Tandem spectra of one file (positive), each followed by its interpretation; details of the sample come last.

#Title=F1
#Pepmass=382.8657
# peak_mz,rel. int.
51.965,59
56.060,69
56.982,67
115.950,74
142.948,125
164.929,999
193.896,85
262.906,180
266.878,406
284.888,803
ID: Likely inorganic or metal-containing ion. Estimated probability 0.80.

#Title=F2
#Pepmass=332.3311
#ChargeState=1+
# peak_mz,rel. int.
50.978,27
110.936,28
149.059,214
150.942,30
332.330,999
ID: Best ion formula, uncertain: C23H42N+.

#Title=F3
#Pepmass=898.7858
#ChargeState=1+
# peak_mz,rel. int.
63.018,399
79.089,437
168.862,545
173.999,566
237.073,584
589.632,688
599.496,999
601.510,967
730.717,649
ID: Best ion formula, uncertain: C57H104NO6+.

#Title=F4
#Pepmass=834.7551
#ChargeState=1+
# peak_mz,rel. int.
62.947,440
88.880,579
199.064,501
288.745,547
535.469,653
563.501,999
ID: C52H100NO6+; most likely C52H96O6 as [M+NH4]+. No structure assigned.

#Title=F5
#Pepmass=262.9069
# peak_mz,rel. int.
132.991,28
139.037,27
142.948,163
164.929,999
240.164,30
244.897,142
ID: Likely inorganic or metal-containing ion. Estimated probability 0.80.

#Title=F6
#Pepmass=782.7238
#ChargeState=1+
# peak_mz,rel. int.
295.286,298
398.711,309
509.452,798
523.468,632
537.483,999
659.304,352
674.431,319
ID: Composition C48H96NO6+; not identified further. This scan alone may not settle the call.

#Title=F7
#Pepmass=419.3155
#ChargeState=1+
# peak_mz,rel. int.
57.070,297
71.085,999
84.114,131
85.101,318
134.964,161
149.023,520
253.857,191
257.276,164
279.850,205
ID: C26H43O4+; most likely C26H42O4 as [M+H]+. No structure assigned. Estimated probability 0.95.
Candidates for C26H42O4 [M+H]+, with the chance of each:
  Diisononyl phthalate, CC(C)CCCCCCOC(=O)c1ccccc1C(=O)OCCCCCCC(C)C 0.30
  Bis(3,5,5-trimethylhexyl) phthalate, CC(CCOC(=O)c1ccccc1C(=O)OCCC(C)CC(C)(C)C)CC(C)(C)C 0.08
  Maxacalcitol, C=C1C(=CC=C2CCCC3(C)C2CCC3C(C)OCCC(C)(C)O)CC(O)CC1O 0.06
  bis(2,4-dimethylheptyl) benzene-1,2-dicarboxylate, CCCC(C)CC(C)COC(=O)c1ccccc1C(=O)OCC(C)CC(C)CCC 0.04
  CC(C)CCCCCCCOC(=O)c1ccccc1C(=O)OCCCCCC(C)C 0.03
  not listed 0.49
Peak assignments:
  57.070 C4H9+
  71.085 C5H11+
  85.101 C6H13+
  149.023 C8H5O3+

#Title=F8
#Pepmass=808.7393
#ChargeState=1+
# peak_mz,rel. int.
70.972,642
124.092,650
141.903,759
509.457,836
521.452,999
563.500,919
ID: Best ion formula, uncertain: C50H98NO6+.

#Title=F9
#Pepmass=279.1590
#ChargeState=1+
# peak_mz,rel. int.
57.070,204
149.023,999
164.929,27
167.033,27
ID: [M+H]+ of C16H22O4; a weak lead is Dibutyl phthalate, CCCCOC(=O)c1ccccc1C(=O)OCCCC or something close to it. Class: Benzene and substituted derivatives. Estimated probability 0.55.
Candidates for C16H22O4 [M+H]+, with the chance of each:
  Dibutyl phthalate, CCCCOC(=O)c1ccccc1C(=O)OCCCC 0.55
  Diisobutyl phthalate, CC(C)COC(=O)c1ccccc1C(=O)OCC(C)C 0.11
  not listed 0.34
Peak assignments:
  57.070 C4H9+
  149.023 C8H5O3+

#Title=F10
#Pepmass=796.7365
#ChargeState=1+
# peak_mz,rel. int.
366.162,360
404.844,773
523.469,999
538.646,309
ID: C49H98NO6+; most likely C49H94O6 as [M+NH4]+. No structure assigned.

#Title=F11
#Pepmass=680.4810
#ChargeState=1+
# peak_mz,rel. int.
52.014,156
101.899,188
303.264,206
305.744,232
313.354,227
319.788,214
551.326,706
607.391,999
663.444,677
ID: Best ion formula, uncertain: C42H67NO4P+. This scan alone may not settle the call.

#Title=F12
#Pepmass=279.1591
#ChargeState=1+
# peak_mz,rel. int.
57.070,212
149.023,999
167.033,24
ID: [M+H]+ of C16H22O4; a weak lead is Dibutyl phthalate, CCCCOC(=O)c1ccccc1C(=O)OCCCC or something close to it. Class: Benzene and substituted derivatives. Estimated probability 0.55.
Candidates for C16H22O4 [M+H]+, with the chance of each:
  Dibutyl phthalate, CCCCOC(=O)c1ccccc1C(=O)OCCCC 0.55
  Diisobutyl phthalate, CC(C)COC(=O)c1ccccc1C(=O)OCC(C)C 0.11
  not listed 0.34
Peak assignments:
  57.070 C4H9+
  149.023 C8H5O3+

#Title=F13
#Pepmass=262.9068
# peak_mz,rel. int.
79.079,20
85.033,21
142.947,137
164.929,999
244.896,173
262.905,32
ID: Likely inorganic or metal-containing ion. Estimated probability 0.80.

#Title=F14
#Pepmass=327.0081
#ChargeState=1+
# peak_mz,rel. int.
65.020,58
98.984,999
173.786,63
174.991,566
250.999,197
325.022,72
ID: Best ion formula, uncertain: C9H19Cl3O4P+. Estimated probability 0.80.
Candidates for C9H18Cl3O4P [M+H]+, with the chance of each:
  Tris(2-chloropropyl) phosphate, CC(Cl)COP(=O)(OCC(C)Cl)OCC(C)Cl 0.39
  Tris(1-chloro-2-propyl)phosphate, CC(CCl)OP(=O)(OC(C)CCl)OC(C)CCl 0.17
  bis(1-chloropropan-2-yl) 2-chloropropyl phosphate, CC(Cl)COP(=O)(OC(C)CCl)OC(C)CCl 0.06
  1-chloropropan-2-yl bis(2-chloropropyl) phosphate, CC(Cl)COP(=O)(OCC(C)Cl)OC(C)CCl 0.04
  Tris(3-chloropropyl) phosphate, O=P(OCCCCl)(OCCCCl)OCCCCl 0.04
  not listed 0.30

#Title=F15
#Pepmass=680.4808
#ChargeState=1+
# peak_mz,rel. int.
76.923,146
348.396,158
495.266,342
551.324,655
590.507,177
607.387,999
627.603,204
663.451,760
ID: Likely Tris(2,4-di-tert-butylphenyl)phosphate, CC(C)(C)c1ccc(OP(=O)(Oc2ccc(C(C)(C)C)cc2C(C)(C)C)Oc2ccc(C(C)(C)C)cc2C(C)(C)C)c(C(C)(C)C)c1 (C42H63O4P, [M+NH4]+). Class: Organic phosphoric acids and derivatives. Estimated probability 0.70.
Candidates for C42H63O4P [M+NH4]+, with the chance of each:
  Tris(2,4-di-tert-butylphenyl)phosphate, CC(C)(C)c1ccc(OP(=O)(Oc2ccc(C(C)(C)C)cc2C(C)(C)C)Oc2ccc(C(C)(C)C)cc2C(C)(C)C)c(C(C)(C)C)c1 0.70
  tris(3,5-ditert-butylphenyl) phosphate, CC(C)(C)c1cc(OP(=O)(Oc2cc(C(C)(C)C)cc(C(C)(C)C)c2)Oc2cc(C(C)(C)C)cc(C(C)(C)C)c2)cc(C(C)(C)C)c1 0.04
  not listed 0.26
Peak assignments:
  495.266 C30H40O4P+
  551.324 C34H48O4P+
  607.387 C38H56O4P+ (C4H11N lost)
  663.451 C42H64O4P+ (NH3 lost)

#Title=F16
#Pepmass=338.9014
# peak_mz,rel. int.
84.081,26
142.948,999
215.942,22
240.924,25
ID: Likely salt cluster ion: C4H8O8PNa2K2+. Estimated probability 0.78.

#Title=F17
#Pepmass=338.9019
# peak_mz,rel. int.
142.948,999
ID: Likely salt cluster ion: C4H8O8PNa2K2+. This scan alone may not settle the call. Estimated probability 0.76.

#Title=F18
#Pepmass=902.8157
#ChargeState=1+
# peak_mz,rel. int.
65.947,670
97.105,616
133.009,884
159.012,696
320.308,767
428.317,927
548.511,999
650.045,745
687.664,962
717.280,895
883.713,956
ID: Best ion formula, uncertain: C57H108NO6+. Much of the strong signal is not assigned to this ion.

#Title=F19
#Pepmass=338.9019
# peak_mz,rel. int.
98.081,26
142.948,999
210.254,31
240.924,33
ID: Likely inorganic or metal-containing ion. Estimated probability 0.65.

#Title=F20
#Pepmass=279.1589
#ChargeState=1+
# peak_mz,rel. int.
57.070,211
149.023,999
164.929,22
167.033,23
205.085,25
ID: [M+H]+ of C16H22O4; a weak lead is Dibutyl phthalate, CCCCOC(=O)c1ccccc1C(=O)OCCCC or something close to it. Class: Benzene and substituted derivatives. Estimated probability 0.55.
Candidates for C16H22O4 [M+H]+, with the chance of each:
  Dibutyl phthalate, CCCCOC(=O)c1ccccc1C(=O)OCCCC 0.55
  Diisobutyl phthalate, CC(C)COC(=O)c1ccccc1C(=O)OCC(C)C 0.11
  not listed 0.34
Peak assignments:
  57.070 C4H9+
  149.023 C8H5O3+

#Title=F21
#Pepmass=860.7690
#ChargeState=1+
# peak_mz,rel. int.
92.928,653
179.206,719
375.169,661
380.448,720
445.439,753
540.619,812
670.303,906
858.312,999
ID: Best ion formula, uncertain: C54H102NO6+. Much of the strong signal is not assigned to this ion.

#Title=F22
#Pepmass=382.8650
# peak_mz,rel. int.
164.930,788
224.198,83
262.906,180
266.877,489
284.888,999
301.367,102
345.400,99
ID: Likely inorganic or metal-containing ion. Estimated probability 0.80.

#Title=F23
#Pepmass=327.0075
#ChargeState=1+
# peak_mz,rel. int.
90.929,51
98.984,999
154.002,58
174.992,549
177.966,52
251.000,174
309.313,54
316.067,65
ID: Best ion formula, uncertain: C9H19Cl3O4P+. Estimated probability 0.80.
Candidates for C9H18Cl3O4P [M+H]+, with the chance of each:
  Tris(2-chloropropyl) phosphate, CC(Cl)COP(=O)(OCC(C)Cl)OCC(C)Cl 0.38
  Tris(1-chloro-2-propyl)phosphate, CC(CCl)OP(=O)(OC(C)CCl)OC(C)CCl 0.17
  bis(1-chloropropan-2-yl) 2-chloropropyl phosphate, CC(Cl)COP(=O)(OC(C)CCl)OC(C)CCl 0.06
  1-chloropropan-2-yl bis(2-chloropropyl) phosphate, CC(Cl)COP(=O)(OCC(C)Cl)OC(C)CCl 0.04
  Tris(3-chloropropyl) phosphate, O=P(OCCCCl)(OCCCCl)OCCCCl 0.04
  not listed 0.31

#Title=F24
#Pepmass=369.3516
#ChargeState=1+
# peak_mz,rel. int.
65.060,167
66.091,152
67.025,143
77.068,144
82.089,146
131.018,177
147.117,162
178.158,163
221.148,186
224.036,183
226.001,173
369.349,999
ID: Composition C27H45+; not identified further. This scan alone may not settle the call. Much of the strong signal is not assigned to this ion.

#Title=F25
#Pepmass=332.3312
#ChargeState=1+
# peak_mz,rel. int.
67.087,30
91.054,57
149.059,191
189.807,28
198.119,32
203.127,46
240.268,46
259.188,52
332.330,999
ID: Composition C23H42N+; not identified further.

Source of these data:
Species: Homo sapiens
MS platform: Thermo Q Exactive Orbitrap
Strain: CWR22res
Material: prostate cancer cells
Genotype: empty vector control
Extract: butanol-methanol 1:1
Sample metadata: chromatography: Reversed phase; Acquity CSH C18 (100 x 2.1mm, 1.7um); condition: CWR22res_EV
Data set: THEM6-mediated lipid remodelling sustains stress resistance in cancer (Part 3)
